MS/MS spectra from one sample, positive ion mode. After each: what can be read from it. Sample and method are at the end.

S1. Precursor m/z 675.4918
110.0209 ; intensité 47 <C3H5NNaO2+>
128.0316 ; intensité 390 <C3H7NNaO3+>
348.2504 ; intensité 368 <C19H35NNaO3+>
349.2537 ; intensité 71
373.2821 ; intensité 57 <C21H38N2NaO2+>
417.2721 ; intensité 194 <C22H38N2NaO4+>
418.2775 ; intensité 38
435.2824 ; intensité 999 <C22H40N2NaO5+>
436.2859 ; intensité 247
542.4547 ; intensité 41
570.4505 ; intensité 37
588.4590 ; intensité 491 <C34H63NNaO5+>
589.4620 ; intensité 199
603.2047 ; intensité 34
613.4888 ; intensité 34
645.2139 ; intensité 30
657.4820 ; intensité 70 <C37H66N2NaO6+>
675.4908 ; intensité 291 <C37H68N2NaO7+ (precursor)>
What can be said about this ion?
[M+Na]+ of C37H68N2O7; a weak lead is CC(C)CCCCCCCC=CCCC(=O)OC(CCCCCCCCCCCC(C)C)CC(=O)NCC(=O)NC(CO)C(=O)O or something close to it. Likely class: Carboxylic acids and derivatives. (p = 0.52). Retention time: 1379 s.
Candidates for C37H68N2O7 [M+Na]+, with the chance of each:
  CC(C)CCCCCCCC=CCCC(=O)OC(CCCCCCCCCCCC(C)C)CC(=O)NCC(=O)NC(CO)C(=O)O 0.41
  CCCCCC=CCCCCCCCC(=O)OC(CCCCCCCC)CCCCCCCC(=O)NCC(=O)NC(CO)C(=O)O 0.10
  CCCCCC=CCCCCCCCC(=O)OC(CCCCCCC)CCCCCCCCC(=O)NCC(=O)NC(CO)C(=O)O (in silico) 0.04
  not listed 0.45

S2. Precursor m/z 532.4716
67.0548 ; intensité 38
81.0707 ; intensité 68 <C6H9+>
93.0696 ; intensité 53 <C7H9+>
94.0648 ; intensité 59 <C6H8N+>
95.0853 ; intensité 90 <C7H11+>
105.0698 ; intensité 41 <C8H9+>
107.0852 ; intensité 42 <C8H11+>
109.1010 ; intensité 60 <C8H13+>
119.0852 ; intensité 63 <C9H11+>
121.1010 ; intensité 63 <C9H13+>
133.1010 ; intensité 54 <C10H13+>
135.1166 ; intensité 40
250.2527 ; intensité 87 <C17H32N+>
252.2320 ; intensité 103 <C16H30NO+>
262.2529 ; intensité 999 <C18H32N+>
263.2563 ; intensité 180
280.2634 ; intensité 215 <C18H34NO+>
468.4569 ; intensité 68 <C33H58N+>
Which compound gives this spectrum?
A weak lead: Cer 34:4;O2, C34H61NO3, [M+H]+. (p = 0.57). Retention time: 1383 s.

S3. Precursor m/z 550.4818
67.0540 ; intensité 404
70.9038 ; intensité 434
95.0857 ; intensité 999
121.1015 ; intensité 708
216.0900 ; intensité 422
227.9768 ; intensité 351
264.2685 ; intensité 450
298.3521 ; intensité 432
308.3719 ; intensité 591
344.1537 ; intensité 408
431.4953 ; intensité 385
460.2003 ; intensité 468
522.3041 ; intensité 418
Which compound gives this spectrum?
Best ion formula, uncertain: C34H64NO4+. A better scan would help confirm this. Retention time: 1384 s.

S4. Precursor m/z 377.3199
69.0696 ; intensité 877 <C5H9+>
81.0696 ; intensité 258 <C6H9+>
83.0853 ; intensité 266 <C6H11+>
109.1007 ; intensité 155 <C8H13+>
125.1321 ; intensité 127 <C9H17+>
157.1004 ; intensité 152 <C12H13+>
183.1166 ; intensité 215 <C14H15+>
197.1316 ; intensité 118 <C15H17+>
199.1478 ; intensité 196 <C15H19+>
209.1321 ; intensité 120 <C16H17+>
211.1474 ; intensité 163 <C16H19+>
213.1623 ; intensité 115
251.1793 ; intensité 440 <C19H23+>
252.1870 ; intensité 371 <C19H24+•>
253.1959 ; intensité 183
293.2263 ; intensité 388 <C22H29+>
307.2420 ; intensité 115 <C23H31+>
377.3199 ; intensité 999 <C28H41+ (precursor)>
What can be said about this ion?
Ion C28H41+, likely [M+H-2H2O]+ of C28H44O2; structure open. (p = 0.80). Retention time: 1389 s.
Candidates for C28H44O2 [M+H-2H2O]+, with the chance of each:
  5,6-Epoxyergosterol, CC(C)C(C)C=CC(C)C1CCC2C3=CC4OC45CC(O)CCC5(C)C3CCC21C 0.20
  CC(C)C(C)C=CC(C)C1CCC2C3=CCC4(O)CC(O)CCC4(C)C3=CCC21C (in silico) 0.04
  CC(C)C(C)C=CC(C)C1CCC2C3=CC(O)C4=CC(O)CCC4(C)C3CCC21C (in silico) 0.04
  not listed 0.72

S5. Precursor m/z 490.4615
81.0696 ; intensité 20
91.0539 ; intensité 16
93.0696 ; intensité 21
94.0649 ; intensité 59 <C6H8N+>
95.0853 ; intensité 27
96.0804 ; intensité 15
119.0854 ; intensité 23
121.1012 ; intensité 21
133.1011 ; intensité 21
135.1174 ; intensité 16
228.2321 ; intensité 39
245.2261 ; intensité 15
250.2529 ; intensité 82 <C17H32N+>
262.2292 ; intensité 27
262.2528 ; intensité 999 <C18H32N+>
263.2562 ; intensité 144
280.2634 ; intensité 154 <C18H34NO+>
281.2665 ; intensité 24
Best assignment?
A weak lead: Cer 32:2;O2, C32H61NO3, [M+H-H2O]+. (p = 0.60). Retention time: 1390 s.

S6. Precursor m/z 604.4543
95.0858 ; intensité 15
136.0371 ; intensité 11
138.0171 ; intensité 13
279.1957 ; intensité 13
348.1978 ; intensité 38
348.2147 ; intensité 45 <C18H31NNaO4+>
348.2508 ; intensité 999 <C19H35NNaO3+>
349.2542 ; intensité 137
366.2616 ; intensité 39
422.2581 ; intensité 11
What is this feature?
Ion C34H63NNaO6+, likely [M+Na]+ of C34H63NO6; structure open. (p = 0.83). Retention time: 1393 s.

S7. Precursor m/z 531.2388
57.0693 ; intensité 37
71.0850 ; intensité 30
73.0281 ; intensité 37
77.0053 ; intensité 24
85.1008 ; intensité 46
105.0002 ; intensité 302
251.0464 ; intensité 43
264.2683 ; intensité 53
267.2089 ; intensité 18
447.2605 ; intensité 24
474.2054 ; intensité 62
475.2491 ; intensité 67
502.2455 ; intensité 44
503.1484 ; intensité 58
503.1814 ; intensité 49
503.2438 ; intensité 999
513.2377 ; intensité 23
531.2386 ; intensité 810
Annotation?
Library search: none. Ranked ion formulas (unconfirmed): C27H40NaO7S+ (score 0.13, explains 75%). Mass differences fit CO to 503.2438. Retention time: 1396 s.

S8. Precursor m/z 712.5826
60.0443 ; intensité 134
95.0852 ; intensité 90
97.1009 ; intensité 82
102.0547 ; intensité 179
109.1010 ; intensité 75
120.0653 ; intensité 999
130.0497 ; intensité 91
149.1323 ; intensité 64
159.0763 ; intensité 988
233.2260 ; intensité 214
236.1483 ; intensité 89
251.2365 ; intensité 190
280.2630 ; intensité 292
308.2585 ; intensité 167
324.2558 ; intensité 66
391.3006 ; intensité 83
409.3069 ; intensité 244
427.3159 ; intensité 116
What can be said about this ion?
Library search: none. Ranked ion formulas (unconfirmed): C40H78N3O7+ (score 0.12, explains 97%). Small ions: 159.0763 C6H11N2O3+, 149.1323 C11H17+, 130.0497 C5H8NO3+, 120.0653 C4H10NO3+, 109.1010 C8H13+, 102.0547 C4H8NO2+, 97.1009 C7H13+, 95.0852 C7H11+, 60.0443 C2H6NO+. Retention time: 1403 s.

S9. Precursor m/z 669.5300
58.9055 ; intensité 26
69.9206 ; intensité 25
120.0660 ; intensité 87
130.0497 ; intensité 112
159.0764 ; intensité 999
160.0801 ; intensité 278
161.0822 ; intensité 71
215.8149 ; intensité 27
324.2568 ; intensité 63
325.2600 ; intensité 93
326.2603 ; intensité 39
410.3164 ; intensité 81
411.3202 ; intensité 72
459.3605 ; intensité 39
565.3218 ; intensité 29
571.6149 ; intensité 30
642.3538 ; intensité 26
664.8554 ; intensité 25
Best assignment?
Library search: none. No formula scored well. Small ions: 159.0764 C6H11N2O3+, 130.0497 C5H8NO3+. Retention time: 1403 s.

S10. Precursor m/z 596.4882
69.0699 ; intensité 41 <C5H9+>
81.0697 ; intensité 45 <C6H9+>
83.0855 ; intensité 51 <C6H11+>
90.0547 ; intensité 999
95.0852 ; intensité 64 <C7H11+>
97.1011 ; intensité 67 <C7H13+>
107.0858 ; intensité 34
109.1009 ; intensité 42 <C8H13+>
111.1174 ; intensité 26
121.1009 ; intensité 103 <C9H13+>
123.1172 ; intensité 23
135.1166 ; intensité 87 <C10H15+>
149.1330 ; intensité 36
163.1484 ; intensité 23
233.2264 ; intensité 72 <C17H29+>
251.2384 ; intensité 24
280.2634 ; intensité 120 <C18H34NO+>
340.2843 ; intensité 85 <C20H38NO3+>
What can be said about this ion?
Best ion formula, uncertain: C35H66NO6+. (p = 0.51). Retention time: 1412 s.

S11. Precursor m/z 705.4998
57.0712 ; intensité 13
71.0833 ; intensité 63
71.0873 ; intensité 62
85.0980 ; intensité 37
85.1032 ; intensité 56
184.0737 ; intensité 33
251.0454 ; intensité 28
327.0779 ; intensité 999 <C18H16O4P+>
453.2186 ; intensité 450 <C27H34O4P+>
579.3593 ; intensité 109 <C36H52O4P+>
Best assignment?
Best ion formula, uncertain: C45H70O4P+. Likely class: Organic phosphoric acids and derivatives. (p = 0.67). Retention time: 1414 s.
Candidates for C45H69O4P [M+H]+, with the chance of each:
  tris(2-nonylphenyl) phosphate, CCCCCCCCCc1ccccc1OP(=O)(Oc1ccccc1CCCCCCCCC)Oc1ccccc1CCCCCCCCC 0.09
  tris[2-(7-methyloctyl)phenyl] phosphate, CC(C)CCCCCCc1ccccc1OP(=O)(Oc1ccccc1CCCCCCC(C)C)Oc1ccccc1CCCCCCC(C)C 0.07
  tris(4-nonylphenyl) phosphate, CCCCCCCCCc1ccc(OP(=O)(Oc2ccc(CCCCCCCCC)cc2)Oc2ccc(CCCCCCCCC)cc2)cc1 0.07
  CCCCCCC(C)(C)c1ccc(OP(=O)(Oc2ccc(C(C)(C)CCCCCC)cc2)Oc2ccc(C(C)(C)CCCCCC)cc2)cc1 (in silico) 0.04
  not listed 0.73

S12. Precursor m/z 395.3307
69.0696 ; intensité 70 <C5H9+>
81.0696 ; intensité 104 <C6H9+>
83.0853 ; intensité 36 <C6H11+>
107.0491 ; intensité 25 <C7H7O+>
107.0851 ; intensité 12 <C8H11+>
109.1005 ; intensité 10 <C8H13+>
116.0338 ; intensité 10
125.1324 ; intensité 36 <C9H17+>
133.1004 ; intensité 10 <C10H13+>
145.0607 ; intensité 74
157.1013 ; intensité 27 <C12H13+>
189.1635 ; intensité 11 <C14H21+>
251.1786 ; intensité 9 <C19H23+>
253.1932 ; intensité 11
271.2059 ; intensité 29 <C19H27O+>
377.3231 ; intensité 13
384.0043 ; intensité 9
395.3305 ; intensité 999 <C28H43O+ (precursor)>
Annotation?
Best ion formula, uncertain: C28H43O+. (p = 0.61). Retention time: 1424 s.
Candidates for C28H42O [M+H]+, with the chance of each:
  CC(C)C(C)C=CC(C)C1CCC2C3C(=O)C=C4C=CCCC4(C)C3CCC12C (in silico) 0.09
  CC(C)C(C)C=CC(C)C1CCC2C3C=CC4=CC(=O)CCC4(C)C3CCC12C 0.08
  CC(C)C(C)C=CC(C)C1CCC2C3=CC(=O)C4CC=CCC4(C)C3CCC21C 0.03
  not listed 0.80

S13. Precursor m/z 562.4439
122.1252 ; intensité 29
137.9302 ; intensité 21
199.8446 ; intensité 31
278.2846 ; intensité 52 <C19H36N+>
303.0735 ; intensité 21
309.6769 ; intensité 21
318.1819 ; intensité 20
320.2198 ; intensité 267 <C17H31NNaO3+>
325.6703 ; intensité 23
334.2353 ; intensité 463 <C18H33NNaO3+>
343.1915 ; intensité 21
348.2510 ; intensité 97 <C19H35NNaO3+>
455.9528 ; intensité 22
487.2135 ; intensité 24
488.2504 ; intensité 83
494.6942 ; intensité 25
516.2462 ; intensité 113
562.4433 ; intensité 999 <C32H61NNaO5+ (precursor)>
What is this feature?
Ion C32H61NNaO5+, likely [M+Na]+ of C32H61NO5; structure open. Likely class: Carboxylic acids and derivatives. A better scan would help confirm this. (p = 0.91). Retention time: 1429 s.
Candidates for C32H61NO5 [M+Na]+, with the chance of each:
  2-(8-pentadecanoyloxypentadecanoylamino)acetic acid, CCCCCCCCCCCCCCC(=O)OC(CCCCCCC)CCCCCCC(=O)NCC(=O)O 0.11
  2-(8-tetradecanoyloxyhexadecanoylamino)acetic acid, CCCCCCCCCCCCCC(=O)OC(CCCCCCCC)CCCCCCC(=O)NCC(=O)O 0.06
  CC(C)CCCCCCCCCCCC(=O)OC(CCCCCCCCCC(C)C)CC(=O)NCC(=O)O 0.06
  CC(C)CCCCCCCCCCCC(CC(=O)NCC(=O)O)OC(=O)CCCCCCCCCC(C)C (in silico) 0.04
  CCCCCCCCCCCCCC(=O)OC(CCCCCCCCCCCCC)CC(=O)NCC(=O)O (in silico) 0.03
  not listed 0.70

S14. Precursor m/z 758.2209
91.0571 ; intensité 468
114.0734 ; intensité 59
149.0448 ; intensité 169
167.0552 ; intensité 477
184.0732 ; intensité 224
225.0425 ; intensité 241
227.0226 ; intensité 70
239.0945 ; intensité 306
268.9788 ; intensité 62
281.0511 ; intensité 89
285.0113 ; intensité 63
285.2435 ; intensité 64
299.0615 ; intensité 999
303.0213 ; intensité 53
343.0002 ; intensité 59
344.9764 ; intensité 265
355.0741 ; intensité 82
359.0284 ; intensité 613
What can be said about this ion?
Likely siloxane background ion. (p = 0.95). Retention time: 1435 s.

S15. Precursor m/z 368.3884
88.0755 ; intensité 23 <C4H10NO+>
102.0918 ; intensité 19 <C5H12NO+>
116.1073 ; intensité 10 <C6H14NO+>
119.8785 ; intensité 8
159.0609 ; intensité 5
197.0593 ; intensité 6
242.2489 ; intensité 13
277.0701 ; intensité 6
284.2691 ; intensité 5
284.7362 ; intensité 5
368.3882 ; intensité 999 <C24H50NO+ (precursor)>
Identity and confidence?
Ion C24H50NO+, likely [M+H]+ of C24H49NO; structure open. (p = 0.76). Retention time: 1439 s.
Candidates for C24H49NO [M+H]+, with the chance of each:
  N-dodecyldodecanamide, CCCCCCCCCCCCNC(=O)CCCCCCCCCCC 0.14
  4-icosylmorpholine, CCCCCCCCCCCCCCCCCCCCN1CCOCC1 0.04
  N-ethyldocosanamide, CCCCCCCCCCCCCCCCCCCCCC(=O)NCC 0.04
  N-icosylbutanamide, CCCCCCCCCCCCCCCCCCCCNC(=O)CCC 0.03
  not listed 0.75

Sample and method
Source given for the study: environmental samples
Acquired on: Q Exactive
Study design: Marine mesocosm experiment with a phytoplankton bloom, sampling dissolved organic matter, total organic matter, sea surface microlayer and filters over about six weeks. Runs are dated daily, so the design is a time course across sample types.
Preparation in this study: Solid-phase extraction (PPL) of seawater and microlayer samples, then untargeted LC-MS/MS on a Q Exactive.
Material: total organic matter
Setting: seaspray mesocosm
Extract: solid-phase extraction (PPL)
Title: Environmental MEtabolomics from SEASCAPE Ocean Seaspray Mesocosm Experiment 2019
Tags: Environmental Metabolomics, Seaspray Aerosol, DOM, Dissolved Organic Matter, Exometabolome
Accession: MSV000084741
